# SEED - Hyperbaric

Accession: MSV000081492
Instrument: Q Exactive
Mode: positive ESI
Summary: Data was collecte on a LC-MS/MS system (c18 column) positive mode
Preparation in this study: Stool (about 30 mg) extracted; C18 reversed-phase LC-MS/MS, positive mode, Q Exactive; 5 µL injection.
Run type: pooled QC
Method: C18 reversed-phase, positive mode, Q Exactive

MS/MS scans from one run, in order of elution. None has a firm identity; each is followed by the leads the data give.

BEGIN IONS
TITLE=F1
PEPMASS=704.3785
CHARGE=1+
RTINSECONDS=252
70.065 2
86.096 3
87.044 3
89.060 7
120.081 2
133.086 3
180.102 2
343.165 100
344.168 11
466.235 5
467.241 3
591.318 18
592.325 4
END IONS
Small ions: 89.060 C4H9O2+. Tentative formulas, best first: C34H59NO12P+, score 0.09.

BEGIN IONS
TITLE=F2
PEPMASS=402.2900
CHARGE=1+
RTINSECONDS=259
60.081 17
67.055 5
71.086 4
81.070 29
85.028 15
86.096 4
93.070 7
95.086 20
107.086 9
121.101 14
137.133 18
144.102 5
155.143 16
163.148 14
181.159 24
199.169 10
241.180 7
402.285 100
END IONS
Small ions: 163.148 C12H19+, 155.143 C10H19O+, 144.102 C7H14NO2+, 137.133 C10H17+, 121.101 C9H13+, 107.086 C8H11+, 95.086 C7H11+, 93.070 C7H9+, 86.096 C5H12N+, 85.028 C4H5O2+, 81.070 C6H9+, 71.086 C5H11+, 67.055 C5H7+, 60.081 C3H10N+. Possible markers: 85.028 (the acylcarnitine marker).

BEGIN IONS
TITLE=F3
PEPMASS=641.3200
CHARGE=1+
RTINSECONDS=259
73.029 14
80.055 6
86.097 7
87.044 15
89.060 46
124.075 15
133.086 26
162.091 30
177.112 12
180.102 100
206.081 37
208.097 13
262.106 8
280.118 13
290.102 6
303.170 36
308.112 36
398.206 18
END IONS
Small ions: 133.086 C6H13O3+, 89.060 C4H9O2+, 87.044 C4H7O2+, 86.097 C5H12N+, 73.029 C3H5O2+. Possible markers: 133.086 (polyethylene glycol unit), 89.060 (polyethylene glycol unit).

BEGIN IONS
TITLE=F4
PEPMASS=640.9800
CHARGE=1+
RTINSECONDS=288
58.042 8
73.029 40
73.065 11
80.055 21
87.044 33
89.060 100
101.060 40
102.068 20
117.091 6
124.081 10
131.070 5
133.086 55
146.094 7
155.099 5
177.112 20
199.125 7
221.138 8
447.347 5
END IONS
Small ions: 133.086 C6H13O3+, 117.091 C6H13O2+, 101.060 C5H9O2+, 89.060 C4H9O2+, 87.044 C4H7O2+, 73.065 C4H9O+, 73.029 C3H5O2+. Possible markers: 133.086 (polyethylene glycol unit), 89.060 (polyethylene glycol unit).

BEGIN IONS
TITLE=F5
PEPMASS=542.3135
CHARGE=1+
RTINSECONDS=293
73.029 9 C3H5O2+
89.060 18
136.039 11 C7H6NO2+
162.113 100 C7H16NO3+
199.148 10 C15H19+
209.133 12 C16H17+
227.143 17 C16H19O+
235.148 12 C18H19+
236.092 11 C12H14NO4+
243.138 12 C16H19O2+
253.159 11 C18H21O+
307.241 13 C23H31+
317.226 23 C24H29+
335.237 66 C24H31O+
353.248 33 C24H33O2+
488.280 10 C31H38NO4+ loss of 3 H2O
506.290 14 C31H40NO5+ loss of 2 H2O
524.300 10 C31H42NO6+ loss of H2O
END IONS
Best ion formula, uncertain: C31H44NO7+.
Structure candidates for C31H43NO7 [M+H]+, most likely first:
Cc1ccc(OC(=O)CCC(C)C2CCC3C4C(O)CC5CC(O)CCC5(C)C4CC(=O)C23C)c([N+](=O)[O-])c1 (in silico) 0.17
something else 0.83

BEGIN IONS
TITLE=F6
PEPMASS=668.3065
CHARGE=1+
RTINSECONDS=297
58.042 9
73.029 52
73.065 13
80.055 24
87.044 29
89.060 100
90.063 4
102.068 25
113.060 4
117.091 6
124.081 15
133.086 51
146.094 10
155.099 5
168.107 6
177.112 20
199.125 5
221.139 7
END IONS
Small ions: 133.086 C6H13O3+, 117.091 C6H13O2+, 89.060 C4H9O2+, 87.044 C4H7O2+, 73.065 C4H9O+, 73.029 C3H5O2+. Possible markers: 133.086 (polyethylene glycol unit), 89.060 (polyethylene glycol unit).

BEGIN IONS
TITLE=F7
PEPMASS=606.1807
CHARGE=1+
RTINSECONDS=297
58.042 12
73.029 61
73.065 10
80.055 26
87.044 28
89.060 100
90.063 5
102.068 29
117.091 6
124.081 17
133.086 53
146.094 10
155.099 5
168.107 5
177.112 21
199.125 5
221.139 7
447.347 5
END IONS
Small ions: 133.086 C6H13O3+, 117.091 C6H13O2+, 89.060 C4H9O2+, 87.044 C4H7O2+, 73.065 C4H9O+, 73.029 C3H5O2+. Possible markers: 133.086 (polyethylene glycol unit), 89.060 (polyethylene glycol unit).

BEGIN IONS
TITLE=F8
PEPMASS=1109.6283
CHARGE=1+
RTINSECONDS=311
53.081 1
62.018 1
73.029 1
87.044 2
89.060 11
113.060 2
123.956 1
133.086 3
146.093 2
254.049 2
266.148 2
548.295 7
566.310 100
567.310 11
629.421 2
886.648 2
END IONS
Composition C62H90N2NaO14+; not identified further. Another ion of the same compound would help confirm this. Some main peaks are unassigned, so the spectrum may be mixed.

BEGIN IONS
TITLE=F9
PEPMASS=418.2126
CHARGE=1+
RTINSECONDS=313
85.028 6 C4H5O2+
90.977 2
130.065 100 C9H8N+
131.069 5
152.070 3
229.133 14 C14H17N2O+
271.143 3
289.154 70 C16H21N2O3+
290.157 6
301.154 21 C17H21N2O3+
302.158 2
418.214 8 C25H28N3O3+ (precursor)
END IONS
Ion C25H28N3O3+, likely [M+H]+ of C25H27N3O3; structure open.

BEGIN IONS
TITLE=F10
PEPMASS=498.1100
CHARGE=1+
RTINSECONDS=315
81.070 2
89.060 2
91.054 10 C7H7+
100.039 3
102.055 4
129.070 27 C10H9+
141.018 13 C6H5O4+
142.938 4 CClO6+
158.976 100 C7H5Cl2+
159.980 4
188.055 3
196.992 1
206.066 14 C7H12NO6+
224.077 19 C7H14NO7+
275.039 76 C16H13Cl2+
276.042 6
355.264 3
447.346 1
END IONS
Best ion formula, uncertain: C23H26Cl2NO7+.
Structure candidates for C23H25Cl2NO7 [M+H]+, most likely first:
CN(OC1OC(C(=O)O)C(O)C(O)C1O)C1CCC(c2ccc(Cl)c(Cl)c2)c2ccccc21 0.09
CON(C1CCC(c2ccc(Cl)c(Cl)c2)c2ccccc21)C1OC(C(=O)O)C(O)C(O)C1O (in silico) 0.07
something else 0.84

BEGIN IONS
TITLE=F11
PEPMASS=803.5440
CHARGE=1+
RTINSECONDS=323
73.029 7 C3H5O2+
73.065 1
80.055 2
86.096 2
87.044 3
89.060 21
107.071 1
117.091 2
124.081 3
133.086 10
177.112 3
221.140 2
253.890 1
413.267 100 C24H38NaO4+
414.269 11
569.591 2
702.000 2
END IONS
Best ion formula, uncertain: C48H76NaO8+.

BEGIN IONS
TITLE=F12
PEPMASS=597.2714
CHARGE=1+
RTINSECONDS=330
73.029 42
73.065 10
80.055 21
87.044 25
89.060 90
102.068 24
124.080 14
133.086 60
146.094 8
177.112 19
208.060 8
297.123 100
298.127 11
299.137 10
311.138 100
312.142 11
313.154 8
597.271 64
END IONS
Small ions: 133.086 C6H13O3+, 89.060 C4H9O2+, 87.044 C4H7O2+, 73.065 C4H9O+, 73.029 C3H5O2+. Possible markers: 133.086 (polyethylene glycol unit), 89.060 (polyethylene glycol unit).

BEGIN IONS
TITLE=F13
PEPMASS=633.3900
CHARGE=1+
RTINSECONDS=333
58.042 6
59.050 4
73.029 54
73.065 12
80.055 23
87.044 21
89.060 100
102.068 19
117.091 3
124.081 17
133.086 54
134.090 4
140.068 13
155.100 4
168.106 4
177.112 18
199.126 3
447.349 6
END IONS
Small ions: 133.086 C6H13O3+, 89.060 C4H9O2+, 87.044 C4H7O2+, 73.065 C4H9O+, 73.029 C3H5O2+. Possible markers: 133.086 (polyethylene glycol unit), 89.060 (polyethylene glycol unit).

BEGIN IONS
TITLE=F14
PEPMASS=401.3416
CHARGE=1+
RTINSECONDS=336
81.070 63 C6H9+
85.065 50 C5H9O+
95.085 66 C7H11+
107.085 45 C8H11+
109.101 53 C8H13+
121.101 47 C9H13+
135.117 39 C10H15+
147.117 34 C11H15+
149.133 35 C11H17+
159.117 29 C12H15+
161.132 34 C12H17+
163.148 25 C12H19+
189.164 34 C14H21+
201.164 26 C15H21+
215.179 33 C16H23+
255.211 56 C19H27+
383.332 100 C27H43O+ loss of H2O
401.343 30 C27H45O2+ (precursor)
END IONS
[M+H-2H2O]+ of C27H48O4; probably 5beta-cholestane-3alpha,7alpha,12alpha,26-tetrol, CC(CO)CCCC(C)C1CCC2C3C(O)CC4CC(O)CCC4(C)C3CC(O)C12C or a near isomer. Class: Steroids and steroid derivatives.
Structure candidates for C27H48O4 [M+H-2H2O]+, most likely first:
5beta-cholestane-3alpha,7alpha,12alpha,26-tetrol, CC(CO)CCCC(C)C1CCC2C3C(O)CC4CC(O)CCC4(C)C3CC(O)C12C 0.24
something else 0.76

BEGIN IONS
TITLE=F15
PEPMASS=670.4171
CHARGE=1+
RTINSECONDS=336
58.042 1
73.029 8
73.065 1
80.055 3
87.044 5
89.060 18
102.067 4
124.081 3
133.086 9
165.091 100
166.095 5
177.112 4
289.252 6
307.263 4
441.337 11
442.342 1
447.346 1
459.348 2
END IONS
Small ions: 133.086 C6H13O3+, 89.060 C4H9O2+, 87.044 C4H7O2+, 73.029 C3H5O2+. Possible markers: 89.060 (polyethylene glycol unit).
